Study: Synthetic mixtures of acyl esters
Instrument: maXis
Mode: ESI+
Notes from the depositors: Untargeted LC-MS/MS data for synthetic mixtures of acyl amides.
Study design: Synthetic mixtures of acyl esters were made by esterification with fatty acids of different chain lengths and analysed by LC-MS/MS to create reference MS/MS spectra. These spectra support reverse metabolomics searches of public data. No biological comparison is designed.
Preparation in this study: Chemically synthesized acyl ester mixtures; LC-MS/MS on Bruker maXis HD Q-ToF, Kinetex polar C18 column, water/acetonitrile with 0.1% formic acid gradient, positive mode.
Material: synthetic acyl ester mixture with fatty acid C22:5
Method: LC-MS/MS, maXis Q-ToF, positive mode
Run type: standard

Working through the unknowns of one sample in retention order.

{"spectrum": 1, "precursor_mz": 513.3544, "rt_s": 289, "data": [[513.3540, 84, "C30H50NaO5+ (precursor)"], [511.3420, 51], [437.2660, 4], [234.1193, 15], [233.1140, 100, "C12H18NaO3+"], [187.0717, 6, "C10H12NaO2+"], [171.1141, 7], [145.1009, 5]]}
Ion formula probably C30H50NaO5+. (p = 0.68)

{"spectrum": 2, "precursor_mz": 529.3500, "rt_s": 289, "data": [[529.3505, 44, "C30H50NaO6+ (precursor)"], [527.3364, 5], [511.3365, 10, "C30H48NaO5+ loss of H2O"], [457.2818, 7], [456.2802, 42], [455.2765, 100, "C26H40NaO5+ loss of C4H10O"], [428.2911, 4], [427.2818, 22], [399.2181, 4], [371.2204, 5], [341.2141, 16], [327.2309, 6, "C22H31O2+"], [173.1288, 4], [171.1173, 6], [163.1113, 4, "C11H15O+"], [159.1143, 6], [157.1032, 6], [149.1315, 5, "C11H17+"], [149.0941, 6], [147.1173, 9], [147.0795, 4, "C10H11O+"], [145.1021, 6]]}
Ion formula probably C30H50NaO6+. (p = 0.59)

{"spectrum": 3, "precursor_mz": 385.3099, "rt_s": 290, "data": [[385.3100, 60, "C26H41O2+ (precursor)"], [383.3130, 68], [329.2472, 22, "C22H33O2+ loss of C4H8"], [311.2384, 22], [227.1807, 12], [223.1484, 17], [215.1805, 14], [213.1634, 18, "C16H21+ loss of C10H20O2"], [201.1631, 26, "C15H21+ loss of C11H20O2"], [199.1474, 18, "C15H19+ loss of C11H22O2"], [187.1468, 40, "C14H19+ loss of C12H22O2"], [185.1301, 23], [173.1316, 56], [171.1169, 22], [169.1004, 22], [161.1318, 24], [160.1198, 12], [159.1161, 68], [157.1019, 24], [147.1157, 28], [146.1045, 14], [145.1000, 100]]}
Likely the lipid FA 22:6 ester of butanol (C26H40O2, [M+H]+). (p = 0.75)

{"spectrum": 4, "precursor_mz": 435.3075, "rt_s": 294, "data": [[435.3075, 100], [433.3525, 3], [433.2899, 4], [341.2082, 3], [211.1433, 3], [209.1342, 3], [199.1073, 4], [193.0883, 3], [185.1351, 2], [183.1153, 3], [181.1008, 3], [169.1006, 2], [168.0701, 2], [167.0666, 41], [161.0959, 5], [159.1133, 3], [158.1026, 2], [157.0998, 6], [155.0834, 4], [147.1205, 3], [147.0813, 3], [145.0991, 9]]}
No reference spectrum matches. No confident formula.

{"spectrum": 5, "precursor_mz": 511.3399, "rt_s": 299, "data": [[511.3388, 100], [370.2383, 11], [369.2381, 30, "C22H34NaO3+ loss of C8H14O2"], [327.2315, 15, "C22H31O2+ loss of C8H17NaO3"], [327.1953, 25, "C21H27O3+ loss of C9H21NaO2"], [215.1487, 9], [211.1456, 18], [205.1252, 14], [199.1478, 9, "C15H19+"], [185.1313, 12], [183.1154, 15, "C14H15+"], [171.1178, 17], [169.1002, 16], [167.0869, 12], [163.1071, 12], [159.1163, 13], [159.0795, 11, "C11H11O+"], [157.1009, 13], [149.0959, 11, "C10H13O+"], [147.1162, 17], [147.0763, 10], [145.1006, 22]]}
Ion formula probably C30H48NaO5+. (p = 0.59)

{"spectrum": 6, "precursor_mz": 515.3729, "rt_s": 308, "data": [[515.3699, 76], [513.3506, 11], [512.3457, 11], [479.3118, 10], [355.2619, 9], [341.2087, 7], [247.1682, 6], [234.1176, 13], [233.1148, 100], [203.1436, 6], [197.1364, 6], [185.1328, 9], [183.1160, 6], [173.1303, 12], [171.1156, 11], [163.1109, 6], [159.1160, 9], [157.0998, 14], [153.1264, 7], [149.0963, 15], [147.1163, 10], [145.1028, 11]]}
Ion formula probably C32H51O5+. Much of the strong signal is not assigned to this ion.

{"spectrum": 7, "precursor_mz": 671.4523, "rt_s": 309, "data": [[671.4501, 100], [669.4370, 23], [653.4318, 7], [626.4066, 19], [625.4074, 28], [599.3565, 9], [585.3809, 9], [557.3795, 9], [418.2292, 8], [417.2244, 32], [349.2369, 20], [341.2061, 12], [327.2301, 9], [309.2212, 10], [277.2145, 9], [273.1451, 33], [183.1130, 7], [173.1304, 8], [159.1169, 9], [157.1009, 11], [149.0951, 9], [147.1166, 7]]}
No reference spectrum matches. Formula candidates: C32H69N2O8P2+, score 0.26. Mass differences fit C2H6O to 625.4074.

{"spectrum": 8, "precursor_mz": 653.4390, "rt_s": 317, "data": [[653.4388, 100], [651.4358, 6], [597.4200, 4], [567.4002, 9], [401.1949, 4, "C23H29O6+"], [400.2174, 4], [399.2145, 19], [215.1438, 4], [209.1217, 3], [192.1439, 5], [191.1425, 8, "C13H19O+"], [187.1121, 6], [185.1324, 3], [175.1106, 4, "C12H15O+"], [173.1318, 4], [171.1149, 5], [169.0996, 6], [159.1147, 4], [157.0984, 6], [147.1154, 4], [147.0793, 4, "C10H11O+"], [145.1012, 7]]}
Ion formula probably C38H62NaO7+. Another ion of the same compound would help confirm this. (p = 0.81)

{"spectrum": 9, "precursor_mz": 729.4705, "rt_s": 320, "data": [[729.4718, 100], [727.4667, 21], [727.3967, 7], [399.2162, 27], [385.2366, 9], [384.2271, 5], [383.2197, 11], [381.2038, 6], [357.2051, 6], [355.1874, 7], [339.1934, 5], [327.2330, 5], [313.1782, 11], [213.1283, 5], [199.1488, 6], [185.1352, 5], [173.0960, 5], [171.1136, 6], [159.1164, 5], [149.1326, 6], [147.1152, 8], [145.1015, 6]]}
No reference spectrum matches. No confident formula. Low-mass fragments fit 149.1326 C11H17+.

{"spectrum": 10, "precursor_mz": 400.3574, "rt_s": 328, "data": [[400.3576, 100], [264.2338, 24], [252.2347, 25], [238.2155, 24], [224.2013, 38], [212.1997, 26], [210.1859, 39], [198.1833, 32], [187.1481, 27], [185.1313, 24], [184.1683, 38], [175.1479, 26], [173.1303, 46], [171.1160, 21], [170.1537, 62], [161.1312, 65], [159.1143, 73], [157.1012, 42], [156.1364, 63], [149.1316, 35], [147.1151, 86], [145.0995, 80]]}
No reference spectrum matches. No confident formula. Low-mass fragments fit 170.1537 C10H20NO+, 149.1316 C11H17+.

{"spectrum": 11, "precursor_mz": 689.4781, "rt_s": 333, "data": [[687.4777, 30], [686.4698, 38], [359.2214, 30, "C22H31O4+"], [355.2628, 100, "C24H35O2+"], [341.2128, 56], [327.2310, 35, "C22H31O2+"], [323.1970, 22], [287.1667, 21], [245.1534, 23, "C16H21O2+"], [211.1481, 24, "C16H19+"], [199.1475, 27, "C15H19+"], [197.1300, 24], [185.1316, 22], [183.1160, 32, "C14H15+"], [171.1166, 45], [169.0999, 23], [161.1337, 24], [159.1160, 36], [157.1011, 41], [149.0946, 33, "C10H13O+"], [147.1167, 26], [145.1011, 37]]}
Ion formula probably C44H65O6+. (p = 0.76)

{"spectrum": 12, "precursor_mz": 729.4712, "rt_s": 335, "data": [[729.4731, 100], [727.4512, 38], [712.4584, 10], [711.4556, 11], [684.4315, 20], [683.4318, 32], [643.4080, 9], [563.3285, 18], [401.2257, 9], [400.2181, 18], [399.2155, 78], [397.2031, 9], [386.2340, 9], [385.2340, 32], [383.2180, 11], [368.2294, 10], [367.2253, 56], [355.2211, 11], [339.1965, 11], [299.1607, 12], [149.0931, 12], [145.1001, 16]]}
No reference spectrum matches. No confident formula. Mass differences fit H2O to 711.4556.

{"spectrum": 13, "precursor_mz": 495.3448, "rt_s": 340, "data": [[495.3441, 100, "C30H48NaO4+ (precursor)"], [493.3427, 2], [369.2170, 2], [353.2444, 12], [237.1106, 2, "C13H17O4+"], [184.1055, 4], [183.1010, 15, "C10H15O3+"], [166.0946, 5], [165.0902, 40, "C10H13O2+"], [163.1486, 3], [161.1306, 2], [157.1013, 2], [149.1326, 2, "C11H17+"], [147.1164, 2], [147.0800, 4, "C10H11O+"]]}
Tentatively CCC=CCC=CCC=CCC=CCC=CCCCCCC(=O)OC(CCCCC)CC(=O)O or a related isomer (C30H48O4, [M+Na]+). Class: Fatty Acyls. Another ion of the same compound would help confirm this. (p = 0.55)

{"spectrum": 14, "precursor_mz": 719.5251, "rt_s": 342, "data": [[719.5217, 26, "C46H71O6+ (precursor)"], [717.4879, 16], [701.5114, 17, "C46H69O5+ loss of H2O"], [371.2574, 41, "C24H35O3+"], [358.2816, 41], [357.2791, 100, "C24H37O2+"], [355.2622, 29, "C24H35O2+"], [354.2507, 28], [353.2468, 99, "C24H33O2+"], [345.2416, 18, "C22H33O3+"], [341.2081, 16], [336.2429, 19], [335.2385, 53], [331.2647, 29], [327.2306, 53, "C22H31O2+"], [201.1635, 26, "C15H21+"], [195.1379, 16, "C12H19O2+"], [187.1473, 19, "C14H19+"], [171.1165, 19], [161.1311, 23], [159.1156, 22], [147.1162, 22]]}
Ion formula probably C46H71O6+. (p = 0.85)

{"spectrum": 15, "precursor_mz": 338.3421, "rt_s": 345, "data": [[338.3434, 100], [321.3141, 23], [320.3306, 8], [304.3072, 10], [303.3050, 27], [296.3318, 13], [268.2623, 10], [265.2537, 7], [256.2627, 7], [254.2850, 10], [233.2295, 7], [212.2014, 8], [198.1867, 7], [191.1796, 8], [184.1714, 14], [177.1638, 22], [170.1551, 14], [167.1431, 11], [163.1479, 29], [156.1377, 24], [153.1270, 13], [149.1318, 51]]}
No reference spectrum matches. Formula candidates: C22H44NO+, score 0.92. The first would be C22H43NO as [M+H]+. If C22H44NO+: fragment formulas: 321.3141 C22H41O+, 320.3306 C22H42N+, 303.3050 C22H39+, 268.2623 C17H34NO+, 256.2627 C16H34NO+, 177.1638 C13H21+, 167.1431 C11H19O+, 163.1479 C12H19+, 156.1377 C9H18NO+, 153.1270 C10H17O+, 149.1318 C11H17+. Mass differences fit NH3 to 321.3141, H2O to 320.3306, H2O + NH3 to 303.3050.
